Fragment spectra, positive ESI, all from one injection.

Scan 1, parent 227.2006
191.1801 100% = C14H23+ (loss of 2 H2O)
209.1975 20%
155.0579 16%
83.0878 9%
127.0891 6%
151.1429 4%
99.0636 4%
210.2537 3%
95.0422 3%
153.1618 2%
165.1218 2%
125.0455 2%
181.2175 2%
149.1594 2%
Call: Best ion formula, uncertain: C14H27O2+. RT 526 s.
Ranked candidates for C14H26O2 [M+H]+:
  gamma-Tetradecalactone, CCCCCCCCCCC1CCC(=O)O1 13%
  4-[2-(4-hydroxycyclohexyl)ethyl]cyclohexan-1-ol, OC1CCC(CCC2CCC(O)CC2)CC1 4%
  not listed 83%

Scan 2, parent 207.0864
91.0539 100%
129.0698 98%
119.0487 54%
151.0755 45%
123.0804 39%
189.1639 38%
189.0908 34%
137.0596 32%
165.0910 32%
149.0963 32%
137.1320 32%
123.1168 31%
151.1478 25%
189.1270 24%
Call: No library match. No formula scored well. RT 608 s.

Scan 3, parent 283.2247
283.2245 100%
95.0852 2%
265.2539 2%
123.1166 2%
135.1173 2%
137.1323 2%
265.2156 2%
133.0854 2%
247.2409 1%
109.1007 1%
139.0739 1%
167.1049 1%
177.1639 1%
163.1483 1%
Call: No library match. No formula scored well. Fragments with one fitting formula: 137.1323 C10H17+, 123.1166 C9H15+, 109.1007 C8H13+, 95.0852 C7H11+. RT 1118 s.

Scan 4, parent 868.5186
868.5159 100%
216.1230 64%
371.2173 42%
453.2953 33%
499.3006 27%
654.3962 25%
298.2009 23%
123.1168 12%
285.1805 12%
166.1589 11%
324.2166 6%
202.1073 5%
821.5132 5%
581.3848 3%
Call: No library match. No formula scored well. Fragments with one fitting formula: 166.1589 C11H20N+, 123.1168 C9H15+. RT 1265 s.

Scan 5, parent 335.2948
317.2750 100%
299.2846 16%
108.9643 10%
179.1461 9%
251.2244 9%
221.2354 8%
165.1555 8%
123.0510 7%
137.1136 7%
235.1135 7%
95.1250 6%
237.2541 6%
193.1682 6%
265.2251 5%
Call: Best ion formula, uncertain: C22H39O2+. A better scan would help confirm this. Some main peaks are unassigned, so the spectrum may be mixed. RT 1292 s.

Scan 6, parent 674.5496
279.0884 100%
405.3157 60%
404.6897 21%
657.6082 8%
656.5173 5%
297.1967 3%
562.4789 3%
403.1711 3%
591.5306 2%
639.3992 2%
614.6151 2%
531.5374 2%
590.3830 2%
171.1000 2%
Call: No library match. Tentative formulas, best first: C37H76N3O5S+, score 0.26. RT 1127 s.

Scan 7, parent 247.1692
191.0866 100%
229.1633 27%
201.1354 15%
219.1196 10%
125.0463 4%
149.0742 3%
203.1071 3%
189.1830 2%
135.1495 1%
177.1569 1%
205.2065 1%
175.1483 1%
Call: Composition C16H23O2+; not identified further. A better scan would help confirm this. Some main peaks are unassigned, so the spectrum may be mixed. RT 533 s.

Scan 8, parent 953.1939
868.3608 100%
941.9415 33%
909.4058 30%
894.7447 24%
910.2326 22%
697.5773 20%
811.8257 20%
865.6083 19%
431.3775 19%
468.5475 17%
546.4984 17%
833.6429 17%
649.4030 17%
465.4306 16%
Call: Best ion formula, uncertain: C29H48N8O20P3S+. This ion alone may not settle the call. Some main peaks are unassigned, so the spectrum may be mixed. RT 1489 s.

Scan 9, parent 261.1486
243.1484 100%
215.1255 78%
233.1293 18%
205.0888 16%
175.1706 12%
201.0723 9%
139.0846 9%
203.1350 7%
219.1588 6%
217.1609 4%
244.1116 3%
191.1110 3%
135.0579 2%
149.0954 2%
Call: Composition C16H21O3+; not identified further. A better scan would help confirm this. Some main peaks are unassigned, so the spectrum may be mixed. RT 606 s.

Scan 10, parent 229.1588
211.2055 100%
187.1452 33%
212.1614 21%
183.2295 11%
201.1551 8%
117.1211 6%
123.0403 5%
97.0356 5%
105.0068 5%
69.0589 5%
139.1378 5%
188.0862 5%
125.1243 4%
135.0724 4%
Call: Composition C16H21O+; not identified further. A better scan would help confirm this. Some main peaks are unassigned, so the spectrum may be mixed. RT 785 s.

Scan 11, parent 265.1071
119.0491 100% = C8H7O+
129.0547 90% = C6H9O3+
247.1694 83%
265.1067 58% = C14H17O5+ precursor
219.1745 50%
137.0962 48% = C9H13O+
229.1589 30%
111.0440 25% = C6H7O2+
149.0598 17% = C9H9O2+
222.9773 13%
137.0601 12% = C8H9O2+
111.0806 12% = C7H11O+
99.0439 11% = C5H7O2+
211.1486 10%
Call: Best ion formula, uncertain: C14H17O5+. RT 404 s.
Ranked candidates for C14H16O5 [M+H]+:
  Cc1ccc(C(=O)OC2COC3C(O)COC23)cc1 35%
  Cc1ccccc1C(=O)OC1COC2C(O)COC12 (in silico) 3%
  not listed 62%

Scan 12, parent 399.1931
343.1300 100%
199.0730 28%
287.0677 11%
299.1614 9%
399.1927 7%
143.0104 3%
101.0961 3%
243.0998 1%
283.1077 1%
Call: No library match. Tentative formulas, best first: C20H32O6P+, score 0.56. The first would be C20H31O6P as [M+H]+. Assuming C20H32O6P+: main product ions: 343.1300 C16H24O6P+, 299.1614 C12H28O6P+, 287.0677 C12H16O6P+, 199.0730 C6H16O5P+. Losses from the precursor: C4H8 to 343.1300. RT 723 s.

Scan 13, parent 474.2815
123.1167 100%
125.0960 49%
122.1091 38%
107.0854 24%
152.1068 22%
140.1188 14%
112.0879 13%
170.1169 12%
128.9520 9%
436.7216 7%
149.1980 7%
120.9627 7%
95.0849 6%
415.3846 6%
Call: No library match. Tentative formulas, best first: C20H45NO9P+, score 0.23. Fragments with one fitting formula: 152.1068 C9H14NO+, 125.0960 C8H13O+, 123.1167 C9H15+, 107.0854 C8H11+, 95.0849 C7H11+. RT 842 s.

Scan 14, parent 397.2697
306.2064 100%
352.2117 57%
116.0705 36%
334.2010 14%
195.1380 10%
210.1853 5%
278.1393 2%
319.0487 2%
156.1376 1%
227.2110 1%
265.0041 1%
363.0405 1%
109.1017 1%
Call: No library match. Tentative formulas, best first: C21H37N2O5+, score 0.85. The first would be C21H36N2O5 as [M+H]+. Assuming C21H37N2O5+: main product ions: 352.2117 C19H30NO5+, 334.2010 C19H28NO4+, 306.2064 C18H28NO3+, 210.1853 C13H24NO+, 195.1380 C12H19O2+, 116.0705 C5H10NO2+. Losses from the precursor: C2H7N to 352.2117, C3H9NO2 to 306.2064. RT 174 s.

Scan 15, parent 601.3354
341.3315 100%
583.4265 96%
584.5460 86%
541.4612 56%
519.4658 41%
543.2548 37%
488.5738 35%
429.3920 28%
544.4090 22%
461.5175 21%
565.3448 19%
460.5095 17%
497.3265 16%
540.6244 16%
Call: Composition C27H54O12P+; not identified further. This ion alone may not settle the call. Some main peaks are unassigned, so the spectrum may be mixed. RT 1195 s.

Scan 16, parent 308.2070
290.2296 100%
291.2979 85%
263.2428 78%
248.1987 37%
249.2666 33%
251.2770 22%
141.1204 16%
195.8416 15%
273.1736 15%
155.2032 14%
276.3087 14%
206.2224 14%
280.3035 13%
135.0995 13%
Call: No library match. No formula scored well. RT 331 s.

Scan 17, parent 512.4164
133.0858 100% = C6H13O3+
177.1120 28% = C8H17O4+
327.2009 12% = C14H31O8+
283.1748 6% = C12H27O7+
257.2475 5% = C16H33O2+
117.0911 5% = C6H13O2+
97.1005 4%
221.1384 3%
495.3920 3%
239.1487 3%
169.1958 3%
131.0698 2%
111.1168 2%
128.9536 2%
Call: Tentatively Dodecylheptaglycol, CCCCCCCCCCCCOCCOCCOCCOCCOCCOCCOCCO or a related isomer (C26H54O8, [M+NH4]+). Class: Organooxygen compounds. RT 1095 s.
Ranked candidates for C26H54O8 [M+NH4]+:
  Dodecylheptaglycol, CCCCCCCCCCCCOCCOCCOCCOCCOCCOCCOCCO 36%
  not listed 64%

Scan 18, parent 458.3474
121.0646 100% = C8H9O+
165.0910 76% = C10H13O2+
133.0857 45%
247.2055 35% = C17H27O+
291.2307 32%
209.1168 15% = C12H17O3+
128.9527 11%
147.0803 11% = C10H11O+
315.1805 10% = C16H27O6+
93.0691 9% = C7H9+
177.1118 8%
425.4333 7%
450.5293 7%
178.9045 6%
Call: Tentatively CCCCCCC(C)(C)c1ccc(OCCOCCOCCOCCOCCO)cc1 or a related isomer (C25H44O6, [M+NH4]+). Class: Benzene and substituted derivatives. RT 1067 s.
Ranked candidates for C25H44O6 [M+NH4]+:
  CCCCCCC(C)(C)c1ccc(OCCOCCOCCOCCOCCO)cc1 43%
  CCCCCCCCCc1ccc(OCCOCCOCCOCCOCCO)cc1 11%
  CCCCCC(C)(CC)c1ccc(OCCOCCOCCOCCOCCO)cc1 4%
  CCC(C)CCC(CC)c1ccc(OCCOCCOCCOCCOCCO)cc1 4%
  not listed 38%

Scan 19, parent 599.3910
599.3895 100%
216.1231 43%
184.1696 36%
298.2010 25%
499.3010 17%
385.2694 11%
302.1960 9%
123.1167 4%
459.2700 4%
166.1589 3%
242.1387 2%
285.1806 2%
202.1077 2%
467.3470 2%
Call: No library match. Tentative formulas, best first: C31H55N2O9+, score 0.18. Fragments with one fitting formula: 166.1589 C11H20N+, 123.1167 C9H15+. RT 594 s.

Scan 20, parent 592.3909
133.0859 100% = C6H13O3+
143.1066 23% = C8H15O2+
177.1123 22% = C8H17O4+
99.0800 19% = C6H11O+
187.1327 17% = C10H19O3+
117.0904 5% = C6H13O2+
195.1239 4%
179.8902 4%
502.8395 4%
234.2030 3%
369.4495 3%
225.8230 3%
211.9933 3%
Call: Best ion formula, uncertain: C26H58NO13+. RT 248 s.
Ranked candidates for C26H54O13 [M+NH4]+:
  OCCOCCOCCOCCOCCOCCCCOCCOCCOCCOCCOCCOCCO 15%
  not listed 85%

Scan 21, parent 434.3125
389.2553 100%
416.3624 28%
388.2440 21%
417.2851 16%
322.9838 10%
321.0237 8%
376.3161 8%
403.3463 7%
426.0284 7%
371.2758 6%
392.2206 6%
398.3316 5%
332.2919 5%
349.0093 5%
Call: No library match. No formula scored well. Losses from the precursor: NH3 to 417.2851, C2H7N to 389.2553. RT 591 s.

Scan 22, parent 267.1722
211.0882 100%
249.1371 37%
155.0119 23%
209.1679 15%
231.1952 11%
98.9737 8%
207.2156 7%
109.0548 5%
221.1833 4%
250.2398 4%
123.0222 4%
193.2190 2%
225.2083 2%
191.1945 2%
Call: Composition C12H28O4P+; not identified further. A better scan would help confirm this. Some main peaks are unassigned, so the spectrum may be mixed. RT 869 s.

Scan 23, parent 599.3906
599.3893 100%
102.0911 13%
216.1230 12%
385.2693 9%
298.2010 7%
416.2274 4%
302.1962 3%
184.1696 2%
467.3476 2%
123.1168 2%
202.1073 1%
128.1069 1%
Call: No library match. Tentative formulas, best first: C31H55N2O9+, score 0.55. Assuming C31H55N2O9+: fragments: 467.3476 C26H47N2O5+, 416.2274 C20H34NO8+, 385.2693 C20H37N2O5+, 302.1962 C15H28NO5+, 298.2010 C16H28NO4+, 216.1230 C10H18NO4+, 202.1073 C9H16NO4+, 184.1696 C11H22NO+, 123.1168 C9H15+, 102.0911 C5H12NO+. Losses from the precursor: C5H8O4 to 467.3476. RT 535 s.

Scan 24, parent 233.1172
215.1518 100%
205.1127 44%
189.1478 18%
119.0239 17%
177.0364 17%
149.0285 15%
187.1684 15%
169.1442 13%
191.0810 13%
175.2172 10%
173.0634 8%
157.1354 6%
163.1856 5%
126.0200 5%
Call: Composition C14H17O3+; not identified further. A better scan would help confirm this. Some main peaks are unassigned, so the spectrum may be mixed. RT 431 s.

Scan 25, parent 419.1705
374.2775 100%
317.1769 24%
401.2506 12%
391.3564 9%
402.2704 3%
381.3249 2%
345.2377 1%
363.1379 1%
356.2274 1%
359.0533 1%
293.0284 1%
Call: Best ion formula, uncertain: C22H27O8+. This ion alone may not settle the call. Some main peaks are unassigned, so the spectrum may be mixed. RT 370 s.

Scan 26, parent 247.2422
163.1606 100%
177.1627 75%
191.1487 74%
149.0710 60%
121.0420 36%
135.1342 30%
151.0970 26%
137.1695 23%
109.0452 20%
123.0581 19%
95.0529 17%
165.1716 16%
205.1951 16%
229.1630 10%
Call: Composition C18H31+; not identified further. A better scan would help confirm this. Some main peaks are unassigned, so the spectrum may be mixed. RT 1443 s.

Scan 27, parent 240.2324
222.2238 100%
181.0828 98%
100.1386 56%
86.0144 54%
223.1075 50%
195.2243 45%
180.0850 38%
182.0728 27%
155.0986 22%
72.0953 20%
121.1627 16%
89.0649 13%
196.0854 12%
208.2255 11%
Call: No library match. No formula scored well. RT 1391 s.

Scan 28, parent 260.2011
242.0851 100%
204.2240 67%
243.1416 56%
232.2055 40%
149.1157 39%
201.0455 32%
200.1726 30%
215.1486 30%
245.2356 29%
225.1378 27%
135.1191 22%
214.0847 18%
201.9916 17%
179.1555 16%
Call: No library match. No formula scored well. Losses from the precursor: CO to 232.2055. RT 1324 s.

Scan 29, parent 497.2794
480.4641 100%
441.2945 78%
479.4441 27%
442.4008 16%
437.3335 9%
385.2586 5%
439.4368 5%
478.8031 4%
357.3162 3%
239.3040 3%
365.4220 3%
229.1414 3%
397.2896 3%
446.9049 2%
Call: Best ion formula, uncertain: C28H43NaO4P+. This ion alone may not settle the call. RT 1051 s.

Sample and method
Organism or sample type: Homo sapiens
Acquired on: LTQ Orbitrap Velos
Material: primary lung fibroblasts
Time: 48 h
Treatment: mock infection (no virus)
Method: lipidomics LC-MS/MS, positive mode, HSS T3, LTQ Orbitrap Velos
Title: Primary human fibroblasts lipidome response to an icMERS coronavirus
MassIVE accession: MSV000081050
